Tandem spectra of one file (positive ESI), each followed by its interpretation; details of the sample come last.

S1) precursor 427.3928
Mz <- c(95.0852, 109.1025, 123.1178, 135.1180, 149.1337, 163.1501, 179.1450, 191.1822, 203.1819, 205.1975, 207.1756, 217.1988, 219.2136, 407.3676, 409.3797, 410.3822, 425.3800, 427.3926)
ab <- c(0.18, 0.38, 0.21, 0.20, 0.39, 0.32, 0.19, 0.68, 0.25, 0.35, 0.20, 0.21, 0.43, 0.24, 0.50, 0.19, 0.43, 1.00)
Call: Composition C30H51O+; not identified further. A better scan would help confirm this. RT 12.6 min.

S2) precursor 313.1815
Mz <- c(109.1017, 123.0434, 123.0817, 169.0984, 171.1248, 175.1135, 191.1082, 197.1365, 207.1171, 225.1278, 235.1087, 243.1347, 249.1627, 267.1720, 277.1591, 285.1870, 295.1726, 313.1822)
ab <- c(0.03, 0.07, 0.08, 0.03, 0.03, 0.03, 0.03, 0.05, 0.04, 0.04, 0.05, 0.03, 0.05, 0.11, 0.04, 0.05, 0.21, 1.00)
label <- c("C8H13+", "C7H7O2+", "C8H11O+", NA, NA, "C12H15O+", "C12H15O2+", NA, "C16H15+", "C16H17O+ (C4H8O2 lost)", "C17H15O+ (C3H10O2 lost)", "C16H19O2+ (C4H6O lost)", "C19H21+ (CH2O2 + H2O lost)", "C19H23O+ (CH2O2 lost)", "C20H21O+ (2 H2O lost)", "C19H25O2+ (CO lost)", NA, "precursor")
Call: Best ion formula, uncertain: C20H25O3+. Estimated probability 0.79. RT 12.6 min.

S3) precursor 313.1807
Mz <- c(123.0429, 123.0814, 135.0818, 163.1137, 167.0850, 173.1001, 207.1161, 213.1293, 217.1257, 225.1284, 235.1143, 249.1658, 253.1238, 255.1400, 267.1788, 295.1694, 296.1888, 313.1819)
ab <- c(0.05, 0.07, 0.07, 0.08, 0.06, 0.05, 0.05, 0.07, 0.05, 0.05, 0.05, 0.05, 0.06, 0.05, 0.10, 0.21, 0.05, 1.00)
label <- c("C7H7O2+", "C8H11O+", "C9H11O+", NA, "C13H11+", NA, "C16H15+", "C15H17O+", NA, "C16H17O+ (C4H8O2 lost)", NA, "C19H21+ (CH2O2 + H2O lost)", "C17H17O2+ (C3H8O lost)", "C17H19O2+ (C3H6O lost)", NA, "C20H23O2+ (H2O lost)", NA, "precursor")
Call: Best ion formula, uncertain: C20H25O3+. Estimated probability 0.86. RT 12.7 min.

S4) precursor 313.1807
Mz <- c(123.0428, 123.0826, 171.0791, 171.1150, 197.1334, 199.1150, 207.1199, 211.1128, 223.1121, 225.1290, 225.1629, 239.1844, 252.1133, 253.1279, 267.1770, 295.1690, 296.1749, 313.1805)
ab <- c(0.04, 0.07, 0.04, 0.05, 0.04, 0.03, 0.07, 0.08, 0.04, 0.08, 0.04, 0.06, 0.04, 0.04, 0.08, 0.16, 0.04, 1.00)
label <- c("C7H7O2+", NA, "C12H11O+", "C13H15+", "C15H17+", NA, NA, "C15H15O+", "C16H15O+ (C4H10O2 lost)", "C16H17O+ (C4H8O2 lost)", "C17H21+ (C3H4O3 lost)", NA, NA, NA, "C19H23O+ (CH2O2 lost)", "C20H23O2+ (H2O lost)", NA, "precursor")
Call: Best ion formula, uncertain: C20H25O3+. A better scan would help confirm this. Estimated probability 0.86. RT 12.7 min.

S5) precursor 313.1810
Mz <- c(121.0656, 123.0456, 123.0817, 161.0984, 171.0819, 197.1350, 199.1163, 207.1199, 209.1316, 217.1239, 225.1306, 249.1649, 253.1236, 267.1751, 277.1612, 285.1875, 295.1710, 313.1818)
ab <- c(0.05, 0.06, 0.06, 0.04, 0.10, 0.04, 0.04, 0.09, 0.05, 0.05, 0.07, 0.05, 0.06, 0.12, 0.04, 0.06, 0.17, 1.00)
label <- c("C8H9O+", "C7H7O2+", "C8H11O+", NA, "C12H11O+", NA, NA, NA, "C16H17+", "C14H17O2+ (C6H8O lost)", NA, "C19H21+ (CH2O2 + H2O lost)", "C17H17O2+ (C3H8O lost)", "C19H23O+ (CH2O2 lost)", "C20H21O+ (2 H2O lost)", "C19H25O2+ (CO lost)", "C20H23O2+ (H2O lost)", "precursor")
Call: Best ion formula, uncertain: C20H25O3+. Estimated probability 0.88. RT 12.7 min.

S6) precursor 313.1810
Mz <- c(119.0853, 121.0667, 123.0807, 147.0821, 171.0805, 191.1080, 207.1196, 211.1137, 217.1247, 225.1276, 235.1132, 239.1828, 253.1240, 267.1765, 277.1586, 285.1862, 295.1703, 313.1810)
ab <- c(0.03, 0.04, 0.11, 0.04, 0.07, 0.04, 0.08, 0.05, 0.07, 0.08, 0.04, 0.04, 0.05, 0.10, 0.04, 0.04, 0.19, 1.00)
label <- c("C9H11+", NA, "C8H11O+", NA, "C12H11O+", "C12H15O2+", NA, "C15H15O+", NA, "C16H17O+ (C4H8O2 lost)", "C17H15O+ (C3H10O2 lost)", NA, "C17H17O2+ (C3H8O lost)", "C19H23O+ (CH2O2 lost)", "C20H21O+ (2 H2O lost)", "C19H25O2+ (CO lost)", "C20H23O2+ (H2O lost)", "precursor")
Call: Best ion formula, uncertain: C20H25O3+. Estimated probability 0.76. RT 12.7 min.

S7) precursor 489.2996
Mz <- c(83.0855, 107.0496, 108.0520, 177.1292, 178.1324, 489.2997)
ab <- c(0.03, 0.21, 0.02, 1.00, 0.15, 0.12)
label <- c(NA, "C7H7O+", NA, "C12H17O+", NA, "precursor")
Call: Best ion formula, uncertain: C32H41O4+. This ion alone may not settle the call. Estimated probability 0.87. RT 12.7 min.

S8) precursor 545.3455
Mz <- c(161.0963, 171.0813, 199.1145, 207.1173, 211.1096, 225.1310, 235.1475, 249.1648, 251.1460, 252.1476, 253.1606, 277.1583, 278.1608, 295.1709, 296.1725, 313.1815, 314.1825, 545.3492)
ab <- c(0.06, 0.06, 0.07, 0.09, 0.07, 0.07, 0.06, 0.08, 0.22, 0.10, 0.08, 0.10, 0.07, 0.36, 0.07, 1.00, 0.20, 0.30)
label <- c("C11H13O+", "C12H11O+", NA, "C16H15+", "C15H15O+", "C9H21O6+", "C18H19+", "C19H21+", "C11H23O6+", NA, "C18H21O+", "C20H21O+", NA, "C20H23O2+", NA, "C20H25O3+", NA, "precursor")
Call: Best ion formula, uncertain: C32H49O7+. Estimated probability 0.65. RT 12.8 min.

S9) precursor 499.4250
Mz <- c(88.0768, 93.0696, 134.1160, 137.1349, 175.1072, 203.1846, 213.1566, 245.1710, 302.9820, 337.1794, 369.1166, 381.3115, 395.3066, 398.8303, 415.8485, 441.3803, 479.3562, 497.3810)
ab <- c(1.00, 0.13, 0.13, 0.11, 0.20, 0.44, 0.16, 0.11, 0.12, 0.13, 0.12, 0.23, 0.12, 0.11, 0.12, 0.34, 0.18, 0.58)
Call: Best ion formula, uncertain: C32H55N2O2+. This ion alone may not settle the call. RT 12.9 min.

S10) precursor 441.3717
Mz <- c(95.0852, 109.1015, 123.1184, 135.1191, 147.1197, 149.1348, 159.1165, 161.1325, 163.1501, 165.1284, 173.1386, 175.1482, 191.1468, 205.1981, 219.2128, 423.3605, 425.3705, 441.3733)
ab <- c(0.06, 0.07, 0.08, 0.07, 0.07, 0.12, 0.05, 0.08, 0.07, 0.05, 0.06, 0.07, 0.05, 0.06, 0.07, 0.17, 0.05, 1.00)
label <- c("C7H11+", "C8H13+", "C9H15+", NA, NA, NA, "C12H15+", "C12H17+", NA, "C11H17O+", NA, "C13H19+", NA, NA, "C16H27+", "C30H47O+ (H2O lost)", NA, "precursor")
Call: Likely formula C30H48O2 ([M+H]+, ion C30H49O2+). A better scan would help confirm this. Estimated probability 0.77. RT 13.2 min.
Candidates for C30H48O2 [M+H]+, with the chance of each: Canophyllal, CC1C(=O)CCC2C1(C)CCC1C2(C)CCC2(C)C3CC(C)(C)CCC3(C=O)CCC12C 6% | CC1CCC(=O)C2C3(C)CCC4(C)C5CC(C)(C)CCC5(C)CCC4(C)C3CCC12C=O 5% | something else 89%

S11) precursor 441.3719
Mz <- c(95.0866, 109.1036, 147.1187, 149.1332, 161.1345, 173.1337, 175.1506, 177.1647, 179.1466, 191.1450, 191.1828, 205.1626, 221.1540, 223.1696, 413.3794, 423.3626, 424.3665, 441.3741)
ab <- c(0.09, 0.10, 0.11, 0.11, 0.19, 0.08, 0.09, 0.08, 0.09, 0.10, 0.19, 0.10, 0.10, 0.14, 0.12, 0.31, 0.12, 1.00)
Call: Composition C30H49O2+; not identified further. A better scan would help confirm this. RT 13.3 min.

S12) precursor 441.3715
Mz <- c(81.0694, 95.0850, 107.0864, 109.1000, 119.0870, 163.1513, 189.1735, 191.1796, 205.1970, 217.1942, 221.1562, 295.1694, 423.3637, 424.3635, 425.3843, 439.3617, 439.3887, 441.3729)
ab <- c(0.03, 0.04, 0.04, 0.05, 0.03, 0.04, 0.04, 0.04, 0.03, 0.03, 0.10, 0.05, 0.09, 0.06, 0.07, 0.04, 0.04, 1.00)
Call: Composition C30H49O2+; not identified further. RT 13.5 min.

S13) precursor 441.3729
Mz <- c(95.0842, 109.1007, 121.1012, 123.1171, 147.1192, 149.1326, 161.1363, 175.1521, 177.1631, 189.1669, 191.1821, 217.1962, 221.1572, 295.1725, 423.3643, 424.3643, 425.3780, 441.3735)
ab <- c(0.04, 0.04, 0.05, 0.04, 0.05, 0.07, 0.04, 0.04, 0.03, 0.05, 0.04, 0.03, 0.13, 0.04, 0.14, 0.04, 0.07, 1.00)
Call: Likely formula C30H48O2 ([M+H]+, ion C30H49O2+). RT 13.5 min.

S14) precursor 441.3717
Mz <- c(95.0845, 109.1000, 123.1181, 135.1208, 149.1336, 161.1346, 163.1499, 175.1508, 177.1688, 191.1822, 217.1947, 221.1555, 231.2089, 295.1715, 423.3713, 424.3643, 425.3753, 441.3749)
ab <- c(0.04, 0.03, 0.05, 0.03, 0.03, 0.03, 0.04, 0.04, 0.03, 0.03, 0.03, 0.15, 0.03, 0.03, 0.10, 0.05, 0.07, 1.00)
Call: Composition C30H49O2+; not identified further. A better scan would help confirm this. RT 13.5 min.

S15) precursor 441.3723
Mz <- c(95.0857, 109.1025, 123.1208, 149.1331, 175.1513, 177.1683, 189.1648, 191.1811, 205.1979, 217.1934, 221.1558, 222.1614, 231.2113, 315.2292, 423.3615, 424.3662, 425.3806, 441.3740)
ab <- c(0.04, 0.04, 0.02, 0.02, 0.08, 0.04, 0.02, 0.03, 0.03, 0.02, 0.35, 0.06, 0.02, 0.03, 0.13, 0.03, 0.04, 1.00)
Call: Likely formula C30H48O2 ([M+H]+, ion C30H49O2+). RT 13.5 min.

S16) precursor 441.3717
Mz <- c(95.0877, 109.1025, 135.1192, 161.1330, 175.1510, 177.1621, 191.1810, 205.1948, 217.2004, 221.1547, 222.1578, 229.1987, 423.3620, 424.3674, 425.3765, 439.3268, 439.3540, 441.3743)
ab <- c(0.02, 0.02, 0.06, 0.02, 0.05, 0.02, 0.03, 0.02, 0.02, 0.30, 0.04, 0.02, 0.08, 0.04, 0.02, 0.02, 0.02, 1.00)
label <- c(NA, "C8H13+", NA, "C12H17+", NA, "C13H21+", "C14H23+", "C15H25+", NA, "C14H21O2+", NA, NA, "C30H47O+ (H2O lost)", NA, NA, NA, NA, "precursor")
Call: Likely formula C30H48O2 ([M+H]+, ion C30H49O2+). Estimated probability 0.82. RT 13.5 min.

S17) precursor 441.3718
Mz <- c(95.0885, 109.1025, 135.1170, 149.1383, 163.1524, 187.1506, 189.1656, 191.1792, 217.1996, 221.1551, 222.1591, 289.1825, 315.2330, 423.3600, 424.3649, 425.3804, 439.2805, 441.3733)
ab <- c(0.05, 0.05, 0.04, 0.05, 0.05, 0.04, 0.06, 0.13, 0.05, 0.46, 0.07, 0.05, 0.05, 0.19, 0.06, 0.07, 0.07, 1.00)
label <- c(NA, "C8H13+", "C10H15+", NA, NA, NA, "C14H21+", "C14H23+", NA, "C14H21O2+", NA, NA, "C21H31O2+", "C30H47O+ (H2O lost)", NA, NA, NA, "precursor")
Call: Likely formula C30H48O2 ([M+H]+, ion C30H49O2+). A better scan would help confirm this. Estimated probability 0.77. RT 13.6 min.
Candidates for C30H48O2 [M+H]+, with the chance of each: 11-oxo-beta-amyrin, CC1(C)CCC2(C)CCC3(C)C(=CC(=O)C4C5(C)CCC(O)C(C)(C)C5CCC43C)C2C1 5% | 11-oxo-alpha-amyrin, CC1CCC2(C)CCC3(C)C(=CC(=O)C4C5(C)CCC(O)C(C)(C)C5CCC43C)C2C1C 5% | Roburic acid, C=C(C)C1CCC2(C)C(CC=C3C4C(C)C(C)CCC4(C)CCC32C)C1(C)CCC(=O)O 3% | something else 87%

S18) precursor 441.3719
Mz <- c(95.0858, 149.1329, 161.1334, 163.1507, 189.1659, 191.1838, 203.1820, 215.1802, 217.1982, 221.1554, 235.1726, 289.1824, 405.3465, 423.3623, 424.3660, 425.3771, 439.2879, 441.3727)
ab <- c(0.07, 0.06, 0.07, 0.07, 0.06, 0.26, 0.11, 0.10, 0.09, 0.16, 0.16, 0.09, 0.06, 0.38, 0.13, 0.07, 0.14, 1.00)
label <- c("C7H11+", "C11H17+", "C12H17+", NA, NA, NA, NA, "C16H23+", NA, "C14H21O2+", NA, NA, "C30H45+ (2 H2O lost)", "C30H47O+ (H2O lost)", NA, NA, NA, "precursor")
Call: Likely formula C30H48O2 ([M+H]+, ion C30H49O2+). A better scan would help confirm this. Estimated probability 0.88. RT 13.6 min.

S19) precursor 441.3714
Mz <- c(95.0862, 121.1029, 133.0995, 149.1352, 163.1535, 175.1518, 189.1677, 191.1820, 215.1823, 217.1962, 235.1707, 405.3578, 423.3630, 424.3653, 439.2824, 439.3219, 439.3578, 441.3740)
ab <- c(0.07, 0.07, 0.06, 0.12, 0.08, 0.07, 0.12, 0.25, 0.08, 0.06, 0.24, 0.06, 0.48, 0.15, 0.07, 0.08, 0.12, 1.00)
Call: Composition C30H49O2+; not identified further. RT 13.6 min.

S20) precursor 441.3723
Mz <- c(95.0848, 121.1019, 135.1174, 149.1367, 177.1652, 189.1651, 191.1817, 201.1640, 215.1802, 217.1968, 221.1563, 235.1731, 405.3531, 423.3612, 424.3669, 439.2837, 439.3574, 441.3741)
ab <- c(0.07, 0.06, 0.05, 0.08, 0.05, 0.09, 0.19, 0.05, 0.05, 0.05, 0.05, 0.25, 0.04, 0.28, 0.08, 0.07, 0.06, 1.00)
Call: Likely formula C30H48O2 ([M+H]+, ion C30H49O2+). RT 13.6 min.

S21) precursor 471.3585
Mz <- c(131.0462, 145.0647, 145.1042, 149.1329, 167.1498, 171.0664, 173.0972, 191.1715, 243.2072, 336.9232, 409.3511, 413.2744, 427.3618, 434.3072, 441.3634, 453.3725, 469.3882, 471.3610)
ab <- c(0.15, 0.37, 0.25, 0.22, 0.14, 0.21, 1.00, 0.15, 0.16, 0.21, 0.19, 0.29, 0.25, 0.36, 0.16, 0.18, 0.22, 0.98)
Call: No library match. Formula candidates: C29H47N2O3+ (score 0.09, explains 53%). Fragments with one fitting formula: 149.1329 C11H17+. RT 13.6 min.

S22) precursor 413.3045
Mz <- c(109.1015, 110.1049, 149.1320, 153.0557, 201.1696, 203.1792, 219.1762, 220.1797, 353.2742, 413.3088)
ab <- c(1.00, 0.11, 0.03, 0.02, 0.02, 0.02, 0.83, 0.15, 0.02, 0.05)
label <- c("C8H13+", NA, NA, NA, NA, NA, "C15H23O+", NA, NA, "precursor")
Call: Best ion formula, uncertain: C27H41O3+. Estimated probability 0.85. RT 13.7 min.
Candidates for C27H40O3 [M+H]+, with the chance of each: CCCCC=CC(C)=CC=CC(=O)OC1CCC2CC(=O)C(=C(C)C)CC2(C)C1C (in silico) 8% | CC=CCCC=CCCC=CC(=O)OC(=O)C=C(C)CCC=C(C)CCC=C(C)C 6% | something else 86%

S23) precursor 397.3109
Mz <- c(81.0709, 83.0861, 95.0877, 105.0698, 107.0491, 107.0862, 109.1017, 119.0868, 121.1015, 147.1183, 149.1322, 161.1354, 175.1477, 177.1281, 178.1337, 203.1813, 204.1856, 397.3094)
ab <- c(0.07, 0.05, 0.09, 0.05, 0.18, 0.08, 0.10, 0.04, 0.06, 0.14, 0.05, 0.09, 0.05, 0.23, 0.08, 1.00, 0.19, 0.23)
label <- c("C6H9+", "C6H11+", NA, "C8H9+", "C7H7O+", "C8H11+", "C8H13+", "C9H11+", "C9H13+", "C11H15+", "C11H17+", NA, "C13H19+", "C12H17O+", NA, "C15H23+", NA, "precursor")
Call: [M+H]+ of C27H40O2; probably delta-Tocotrienol, CC(C)=CCCC(C)=CCCC(C)=CCCC1(C)CCc2cc(O)cc(C)c2O1 or a near isomer. A better scan would help confirm this. Estimated probability 0.73. RT 13.9 min.
Candidates for C27H40O2 [M+H]+, with the chance of each: delta-Tocotrienol, CC(C)=CCCC(C)=CCCC(C)=CCCC1(C)CCc2cc(O)cc(C)c2O1 18% | something else 82%

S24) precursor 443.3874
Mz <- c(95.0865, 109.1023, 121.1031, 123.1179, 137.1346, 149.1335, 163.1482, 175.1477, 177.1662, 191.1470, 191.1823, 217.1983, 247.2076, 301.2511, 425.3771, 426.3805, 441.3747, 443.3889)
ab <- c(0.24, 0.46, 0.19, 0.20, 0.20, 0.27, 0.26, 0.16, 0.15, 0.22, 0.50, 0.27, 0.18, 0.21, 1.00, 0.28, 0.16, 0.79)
label <- c("C7H11+", "C8H13+", NA, "C9H15+", NA, "C11H17+", "C12H19+", "C13H19+", NA, NA, NA, NA, "C17H27O+", "C21H33O+", "C30H49O+ (H2O lost)", NA, NA, "precursor")
Call: Likely formula C30H50O2 ([M+H]+, ion C30H51O2+). A better scan would help confirm this. Estimated probability 0.77. RT 14.1 min.
Candidates for C30H50O2 [M+H]+, with the chance of each: 29-Hydroxyfriedelan-3-one, CC1C(=O)CCC2C1(C)CCC1C2(C)CCC2(C)C3CC(C)(CO)CCC3(C)CCC12C 6% | CERIN, CC1C(=O)C(O)CC2C1(C)CCC1C2(C)CCC2(C)C3CC(C)(C)CCC3(C)CCC12C 4% | something else 90%

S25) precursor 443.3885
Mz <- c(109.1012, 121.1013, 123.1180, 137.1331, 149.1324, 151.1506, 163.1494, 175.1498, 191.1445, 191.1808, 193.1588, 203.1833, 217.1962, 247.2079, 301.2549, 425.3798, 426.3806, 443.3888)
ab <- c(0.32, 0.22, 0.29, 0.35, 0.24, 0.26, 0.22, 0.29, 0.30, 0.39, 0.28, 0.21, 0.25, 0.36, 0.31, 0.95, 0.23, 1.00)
label <- c("C8H13+", "C9H13+", "C9H15+", "C10H17+", "C11H17+", NA, "C12H19+", "C13H19+", "C13H19O+", "C14H23+", "C13H21O+", NA, "C16H25+", "C17H27O+", "C21H33O+", "C30H49O+ (H2O lost)", NA, "precursor")
Call: Composition C30H51O2+; not identified further. A better scan would help confirm this. Estimated probability 0.97. RT 14.1 min.

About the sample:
Mass spectrometer: Maxis II q-TOF
Study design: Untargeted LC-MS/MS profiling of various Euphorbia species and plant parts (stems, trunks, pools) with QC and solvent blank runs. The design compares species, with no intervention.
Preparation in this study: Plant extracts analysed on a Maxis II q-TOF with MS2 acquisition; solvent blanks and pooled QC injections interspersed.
Sample metadata: run type: pooled QC
Dataset: Various plant parts
MassIVE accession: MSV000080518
